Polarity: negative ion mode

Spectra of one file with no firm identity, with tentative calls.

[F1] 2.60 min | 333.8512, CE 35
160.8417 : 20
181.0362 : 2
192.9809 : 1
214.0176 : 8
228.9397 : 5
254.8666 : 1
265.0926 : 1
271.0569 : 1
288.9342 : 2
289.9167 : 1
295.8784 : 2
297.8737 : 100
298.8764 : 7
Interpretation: Reads as inorganic or metal-containing ion.

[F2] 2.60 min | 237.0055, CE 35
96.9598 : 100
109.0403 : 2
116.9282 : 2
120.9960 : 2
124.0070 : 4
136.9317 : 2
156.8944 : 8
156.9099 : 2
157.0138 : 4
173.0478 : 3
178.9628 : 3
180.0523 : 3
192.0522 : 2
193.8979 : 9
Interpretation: Reads as inorganic or metal-containing ion.

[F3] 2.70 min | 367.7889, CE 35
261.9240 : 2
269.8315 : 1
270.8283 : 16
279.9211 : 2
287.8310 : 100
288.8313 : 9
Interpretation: Reads as inorganic or metal-containing ion.

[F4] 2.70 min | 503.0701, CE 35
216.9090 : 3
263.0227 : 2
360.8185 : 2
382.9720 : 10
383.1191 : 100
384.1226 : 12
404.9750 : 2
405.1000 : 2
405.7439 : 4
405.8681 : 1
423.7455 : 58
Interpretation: Reads as inorganic or metal-containing ion.

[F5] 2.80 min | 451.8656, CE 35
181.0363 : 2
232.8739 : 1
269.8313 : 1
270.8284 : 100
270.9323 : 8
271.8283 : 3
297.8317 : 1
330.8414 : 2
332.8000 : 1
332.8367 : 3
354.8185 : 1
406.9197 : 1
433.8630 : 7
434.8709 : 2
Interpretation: Reads as inorganic or metal-containing ion.

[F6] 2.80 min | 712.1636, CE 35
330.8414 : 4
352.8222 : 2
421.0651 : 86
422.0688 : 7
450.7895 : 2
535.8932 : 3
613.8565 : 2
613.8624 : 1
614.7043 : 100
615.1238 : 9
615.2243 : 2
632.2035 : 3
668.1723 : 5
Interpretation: Composition C23H38NO22S-; not identified further. A better scan would help confirm this. Some main peaks are unassigned, so the spectrum may be mixed.

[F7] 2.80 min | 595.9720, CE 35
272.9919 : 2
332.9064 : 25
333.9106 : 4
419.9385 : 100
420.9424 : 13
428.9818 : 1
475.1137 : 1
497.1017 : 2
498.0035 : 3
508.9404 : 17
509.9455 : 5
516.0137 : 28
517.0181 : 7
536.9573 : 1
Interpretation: Reads as inorganic or metal-containing ion.

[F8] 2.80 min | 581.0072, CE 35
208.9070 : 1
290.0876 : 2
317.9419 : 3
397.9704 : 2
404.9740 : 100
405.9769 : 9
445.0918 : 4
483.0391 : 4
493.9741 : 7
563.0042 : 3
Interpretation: Reads as inorganic or metal-containing ion.

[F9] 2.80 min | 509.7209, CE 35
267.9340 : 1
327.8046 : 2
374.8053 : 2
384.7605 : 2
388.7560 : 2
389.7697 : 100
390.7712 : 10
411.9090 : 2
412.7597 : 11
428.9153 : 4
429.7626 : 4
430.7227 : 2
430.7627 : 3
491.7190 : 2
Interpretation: Reads as inorganic or metal-containing ion.

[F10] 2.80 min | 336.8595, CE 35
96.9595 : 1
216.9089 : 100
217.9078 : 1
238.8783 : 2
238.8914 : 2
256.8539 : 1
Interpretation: Reads as inorganic or metal-containing ion.

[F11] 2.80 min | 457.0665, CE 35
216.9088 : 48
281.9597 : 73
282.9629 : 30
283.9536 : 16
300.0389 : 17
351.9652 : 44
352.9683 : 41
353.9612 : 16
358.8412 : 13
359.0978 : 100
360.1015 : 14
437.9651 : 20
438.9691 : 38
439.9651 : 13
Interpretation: Reads as inorganic or metal-containing ion.

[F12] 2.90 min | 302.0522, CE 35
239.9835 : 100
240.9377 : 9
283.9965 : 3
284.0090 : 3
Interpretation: Reads as inorganic or metal-containing ion.

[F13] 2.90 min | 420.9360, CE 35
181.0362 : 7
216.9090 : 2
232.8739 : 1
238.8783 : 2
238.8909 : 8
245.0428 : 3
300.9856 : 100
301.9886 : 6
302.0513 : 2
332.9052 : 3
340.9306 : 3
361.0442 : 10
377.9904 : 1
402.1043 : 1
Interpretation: Reads as inorganic or metal-containing ion.

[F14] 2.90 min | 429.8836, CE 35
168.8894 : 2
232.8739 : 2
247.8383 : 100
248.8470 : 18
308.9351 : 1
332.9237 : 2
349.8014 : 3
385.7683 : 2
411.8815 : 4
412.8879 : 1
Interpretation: Reads as inorganic or metal-containing ion.

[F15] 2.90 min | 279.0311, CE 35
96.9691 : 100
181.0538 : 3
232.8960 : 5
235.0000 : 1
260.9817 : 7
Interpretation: Reads as inorganic or metal-containing ion.
